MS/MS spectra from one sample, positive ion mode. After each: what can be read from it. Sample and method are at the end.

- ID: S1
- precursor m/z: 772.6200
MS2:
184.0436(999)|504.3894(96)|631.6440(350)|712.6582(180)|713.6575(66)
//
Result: Tentative composition C44H87NO7P+. This scan alone may not settle the call. Estimated probability 0.76. tR 22.8 min.

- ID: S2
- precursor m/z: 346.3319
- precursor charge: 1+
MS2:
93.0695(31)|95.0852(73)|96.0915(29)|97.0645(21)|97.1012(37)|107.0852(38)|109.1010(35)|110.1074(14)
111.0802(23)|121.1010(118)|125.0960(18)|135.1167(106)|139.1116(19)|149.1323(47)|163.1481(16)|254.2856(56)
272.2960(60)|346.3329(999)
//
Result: Low-mass fragments fit 139.1116 C9H15O+, 135.1167 C10H15+, 125.0960 C8H13O+, 121.1010 C9H13+, 111.0802 C7H11O+, 109.1010 C8H13+, 107.0852 C8H11+, 97.1012 C7H13+, 97.0645 C6H9O+, 95.0852 C7H11+, 93.0695 C7H9+. No formula scored well. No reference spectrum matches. tR 22.8 min.

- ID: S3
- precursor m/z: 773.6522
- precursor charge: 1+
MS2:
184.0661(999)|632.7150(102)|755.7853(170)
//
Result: Tentative composition C44H90N2O6P+. This scan alone may not settle the call. tR 22.7 min.

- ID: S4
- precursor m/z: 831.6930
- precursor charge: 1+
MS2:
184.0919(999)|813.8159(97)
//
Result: Tentative composition C47H96N2O7P+. This scan alone may not settle the call. tR 22.6 min.

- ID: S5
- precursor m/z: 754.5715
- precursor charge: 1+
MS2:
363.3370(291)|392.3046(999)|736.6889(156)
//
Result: The ion is C43H81NO7P+. This scan alone may not settle the call. Estimated probability 0.95. tR 22.5 min.

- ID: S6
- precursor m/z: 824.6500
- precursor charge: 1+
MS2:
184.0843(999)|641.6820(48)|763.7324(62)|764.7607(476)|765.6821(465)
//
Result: Tentative composition C48H91NO7P+. This scan alone may not settle the call. tR 22.7 min.

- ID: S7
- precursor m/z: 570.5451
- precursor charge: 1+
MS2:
93.0695(27) [C7H9+]|95.0852(233) [C7H11+]|96.0916(22)|97.1011(61) [C7H13+]|107.0853(28) [C8H11+]|109.1009(162) [C8H13+]|111.1169(38) [C8H15+]|121.1010(109) [C9H13+]
123.1167(84) [C9H15+]|135.1167(122) [C10H15+]|137.1323(41) [C10H17+]|149.1324(57) [C11H17+]|207.2103(25) [C15H27+]|225.2211(147) [C15H29O+]|254.2857(82)|272.2959(158)
299.2578(23) [C18H35O3+]|570.5463(999) [C35H72NO4+ precursor]
//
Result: Tentative composition C35H72NO4+. This scan alone may not settle the call. Estimated probability 0.71. tR 22.7 min.

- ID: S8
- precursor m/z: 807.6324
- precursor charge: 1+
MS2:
146.9816(112) [C2H5NaO4P+]|624.5676(999)|625.5720(85)|748.5606(388) [C42H80NNaO6P+]
//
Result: A weak lead: SM 40:2;O2, C45H89N2O6P, [M+Na]+. Estimated probability 0.51. tR 22.1 min.

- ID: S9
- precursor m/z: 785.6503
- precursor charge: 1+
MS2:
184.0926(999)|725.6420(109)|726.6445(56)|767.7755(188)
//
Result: Tentative composition C45H90N2O6P+. This scan alone may not settle the call. Some main peaks are unassigned, so the spectrum may be mixed. tR 22.0 min.

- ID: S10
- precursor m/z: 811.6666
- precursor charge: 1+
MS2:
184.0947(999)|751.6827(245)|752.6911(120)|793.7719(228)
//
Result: Tentative composition C47H92N2O6P+. This scan alone may not settle the call. tR 22.6 min.

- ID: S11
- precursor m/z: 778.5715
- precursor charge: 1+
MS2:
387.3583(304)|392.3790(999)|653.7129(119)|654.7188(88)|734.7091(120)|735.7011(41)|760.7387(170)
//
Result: The ion is C45H81NO7P+. This scan alone may not settle the call. Some main peaks are unassigned, so the spectrum may be mixed. tR 22.5 min.

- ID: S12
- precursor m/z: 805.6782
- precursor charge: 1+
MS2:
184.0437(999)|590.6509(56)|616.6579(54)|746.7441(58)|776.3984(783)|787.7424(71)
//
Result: Tentative composition C45H94N2O7P+. This scan alone may not settle the call. Estimated probability 0.73. tR 22.7 min.

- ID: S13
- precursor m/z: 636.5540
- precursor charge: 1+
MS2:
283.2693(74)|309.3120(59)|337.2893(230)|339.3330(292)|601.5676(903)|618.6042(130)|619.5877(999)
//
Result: Reads as inorganic or metal-containing ion. Estimated probability 0.80. tR 22.7 min.

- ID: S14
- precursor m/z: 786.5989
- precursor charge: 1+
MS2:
184.0384(999) [C11H6NO2+]|661.6318(197)|662.6288(148)
//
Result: Tentative composition C44H85NO8P+. This scan alone may not settle the call. Estimated probability 0.83. tR 21.8 min.

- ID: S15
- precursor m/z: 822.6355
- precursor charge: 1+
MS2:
184.0971(999) [C9H14NO3+]|639.5792(54)|762.5780(124) [C45H81NO6P+]|763.6675(320)
//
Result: Probably PC O-40:5, C48H88NO7P, as [M+H]+. This scan alone may not settle the call. Estimated probability 0.79. tR 21.9 min.

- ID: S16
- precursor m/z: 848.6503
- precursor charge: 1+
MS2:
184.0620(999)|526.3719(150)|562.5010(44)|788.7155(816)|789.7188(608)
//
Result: Tentative composition C50H91NO7P+. This scan alone may not settle the call. tR 22.8 min.

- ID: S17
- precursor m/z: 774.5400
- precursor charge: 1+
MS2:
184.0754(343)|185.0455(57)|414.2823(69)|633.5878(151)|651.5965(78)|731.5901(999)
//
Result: Tentative composition C43H78NNaO7P+. This scan alone may not settle the call. Some main peaks are unassigned, so the spectrum may be mixed. tR 21.9 min.

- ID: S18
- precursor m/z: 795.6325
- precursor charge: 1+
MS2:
146.9817(167) [C2H5NaO4P+]|612.5681(999)|613.5723(284)|736.5611(362) [C41H80NNaO6P+]|737.5646(115)
//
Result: Ion C44H89N2NaO6P+, likely [M+Na]+ of C44H89N2O6P; structure open. Estimated probability 0.78. tR 22.7 min.

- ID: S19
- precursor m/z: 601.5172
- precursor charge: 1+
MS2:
93.0695(68) [C7H9+]|95.0852(267) [C7H11+]|97.1009(87) [C7H13+]|107.0853(63) [C8H11+]|109.1010(193) [C8H13+]|121.1011(155) [C9H13+]|123.1167(121) [C9H15+]|135.1167(153) [C10H15+]
137.1324(72) [C10H17+]|149.1324(92) [C11H17+]|163.1481(55) [C12H19+]|245.2261(55) [C18H29+]|247.2419(52) [C18H31+]|263.2367(149) [C18H31O+]|265.2523(102) [C18H33O+]|527.4821(76) [C36H63O2+]
545.4926(130) [C36H65O3+]|601.5184(999) [C39H69O4+ precursor]
//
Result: Tentative composition C39H69O4+. Estimated probability 0.85. tR 22.5 min.

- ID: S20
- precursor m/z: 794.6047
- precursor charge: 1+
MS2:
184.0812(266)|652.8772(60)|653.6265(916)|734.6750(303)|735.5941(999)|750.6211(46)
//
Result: Tentative composition C46H85NO7P+. tR 21.7 min.

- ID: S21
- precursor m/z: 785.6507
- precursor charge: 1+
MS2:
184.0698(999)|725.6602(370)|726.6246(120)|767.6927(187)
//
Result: Tentative composition C45H90N2O6P+. tR 22.6 min.

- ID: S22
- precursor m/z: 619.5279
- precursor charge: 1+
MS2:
95.0851(199) [C7H11+]|97.1008(125) [C7H13+]|109.1009(186) [C8H13+]|111.1165(83) [C8H15+]|121.1009(121) [C9H13+]|123.1165(125) [C9H15+]|135.1166(135) [C10H15+]|137.1323(79) [C10H17+]
147.1167(74) [C11H15+]|149.1322(88) [C11H17+]|161.1322(72) [C12H17+]|263.2366(94) [C18H31O+]|337.2732(90) [C21H37O3+]|509.4703(102) [C36H61O+]|527.4814(636) [C36H63O2+]|545.4918(612) [C36H65O3+]
601.5179(470) [C39H69O4+]|619.5281(999) [C39H71O5+ precursor]
//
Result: Ion C39H71O5+, likely [M+H]+ of C39H70O5; structure open. Estimated probability 0.85. tR 22.6 min.

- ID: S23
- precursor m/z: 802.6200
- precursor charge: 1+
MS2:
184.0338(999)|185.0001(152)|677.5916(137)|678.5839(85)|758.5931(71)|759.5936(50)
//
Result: The ion is C45H87NO8P+. The selected precursor is its M+2 isotope peak. tR 21.8 min.

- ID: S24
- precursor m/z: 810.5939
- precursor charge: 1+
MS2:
146.9816(999) [C2H5NaO4P+]|184.0731(337)|467.2528(59) [C23H41NaO6P+]|605.5496(471) [C39H73O4+]|606.5535(86)|627.5306(751) [C39H72NaO4+]|628.5355(143)|751.5230(245) [C41H77NaO8P+]
752.5290(50)|810.5976(97) [C44H86NNaO8P+ precursor]
//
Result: Tentative composition C44H86NNaO8P+. This scan alone may not settle the call. Estimated probability 0.84. tR 22.1 min.

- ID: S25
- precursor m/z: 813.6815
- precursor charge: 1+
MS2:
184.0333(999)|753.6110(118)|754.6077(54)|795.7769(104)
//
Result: Tentative composition C47H94N2O6P+. Some main peaks are unassigned, so the spectrum may be mixed. tR 22.7 min.

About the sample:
Source: Homo sapiens
MS platform: LTQ Velos ETD
Run details: material: blood plasma; method: LC-MS/MS lipidomics positive mode; clinical group: reference population, no known metabolic disease
Study: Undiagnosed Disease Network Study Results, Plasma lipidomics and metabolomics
